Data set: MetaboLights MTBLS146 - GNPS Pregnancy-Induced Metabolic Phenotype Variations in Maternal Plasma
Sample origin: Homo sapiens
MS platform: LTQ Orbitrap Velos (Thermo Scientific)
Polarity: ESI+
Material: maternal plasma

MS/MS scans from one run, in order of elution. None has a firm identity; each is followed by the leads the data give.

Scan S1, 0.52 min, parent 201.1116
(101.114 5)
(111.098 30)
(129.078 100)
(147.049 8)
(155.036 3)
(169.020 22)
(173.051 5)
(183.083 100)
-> Ion formula probably C10H17O4+. A better scan would help confirm this. Some main peaks are unassigned, so the spectrum may be mixed.

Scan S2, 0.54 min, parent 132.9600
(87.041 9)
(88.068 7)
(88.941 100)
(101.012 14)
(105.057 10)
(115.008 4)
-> Reads as inorganic or metal-containing ion. A better scan would help confirm this.

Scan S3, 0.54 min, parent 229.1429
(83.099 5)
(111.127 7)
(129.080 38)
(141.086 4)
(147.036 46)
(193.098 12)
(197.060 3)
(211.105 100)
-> Composition C12H21O4+; not identified further. A better scan would help confirm this. Some main peaks are unassigned, so the spectrum may be mixed.

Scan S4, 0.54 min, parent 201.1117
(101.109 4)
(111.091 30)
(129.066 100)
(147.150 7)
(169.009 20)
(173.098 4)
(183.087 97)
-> Ion formula probably C10H17O4+. A better scan would help confirm this. Some main peaks are unassigned, so the spectrum may be mixed.

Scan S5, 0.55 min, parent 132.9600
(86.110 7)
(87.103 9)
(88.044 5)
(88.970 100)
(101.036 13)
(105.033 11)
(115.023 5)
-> Reads as inorganic or metal-containing ion. A better scan would help confirm this.

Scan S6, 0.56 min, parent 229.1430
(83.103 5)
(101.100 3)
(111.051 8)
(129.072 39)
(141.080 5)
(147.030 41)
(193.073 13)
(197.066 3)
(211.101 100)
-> Composition C12H21O4+; not identified further. A better scan would help confirm this. Some main peaks are unassigned, so the spectrum may be mixed.

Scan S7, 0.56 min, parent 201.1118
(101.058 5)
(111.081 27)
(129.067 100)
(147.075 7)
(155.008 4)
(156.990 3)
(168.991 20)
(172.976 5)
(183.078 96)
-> Ion formula probably C10H17O4+. A better scan would help confirm this. Some main peaks are unassigned, so the spectrum may be mixed.

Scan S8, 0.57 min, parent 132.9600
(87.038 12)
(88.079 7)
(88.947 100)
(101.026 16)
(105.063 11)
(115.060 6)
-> Reads as inorganic or metal-containing ion. A better scan would help confirm this.

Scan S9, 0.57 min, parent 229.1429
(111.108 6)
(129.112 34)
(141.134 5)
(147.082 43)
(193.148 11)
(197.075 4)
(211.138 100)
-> C12H21O4+; most likely C12H20O4 as [M+H]+. No structure assigned. Some main peaks are unassigned, so the spectrum may be mixed.

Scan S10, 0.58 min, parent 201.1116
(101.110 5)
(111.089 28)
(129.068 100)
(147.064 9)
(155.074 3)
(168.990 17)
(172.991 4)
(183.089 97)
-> Ion formula probably C10H17O4+. A better scan would help confirm this. Some main peaks are unassigned, so the spectrum may be mixed.

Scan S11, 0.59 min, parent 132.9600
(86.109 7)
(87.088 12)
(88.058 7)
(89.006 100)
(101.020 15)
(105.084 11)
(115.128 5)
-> Reads as inorganic or metal-containing ion. A better scan would help confirm this.

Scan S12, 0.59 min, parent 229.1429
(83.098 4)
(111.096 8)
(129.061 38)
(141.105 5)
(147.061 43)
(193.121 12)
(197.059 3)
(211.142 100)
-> Ion formula probably C12H21O4+. A better scan would help confirm this. Some main peaks are unassigned, so the spectrum may be mixed.

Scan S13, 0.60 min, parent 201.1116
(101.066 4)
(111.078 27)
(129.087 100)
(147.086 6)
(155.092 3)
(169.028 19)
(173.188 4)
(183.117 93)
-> Ion formula probably C10H17O4+. A better scan would help confirm this. Some main peaks are unassigned, so the spectrum may be mixed.

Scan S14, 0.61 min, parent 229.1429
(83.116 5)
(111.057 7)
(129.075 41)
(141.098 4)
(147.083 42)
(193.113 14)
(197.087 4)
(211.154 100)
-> Ion formula probably C12H21O4+. A better scan would help confirm this. Some main peaks are unassigned, so the spectrum may be mixed.

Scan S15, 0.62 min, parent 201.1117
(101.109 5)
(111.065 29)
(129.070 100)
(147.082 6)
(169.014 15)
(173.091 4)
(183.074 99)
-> Ion formula probably C10H17O4+. A better scan would help confirm this.
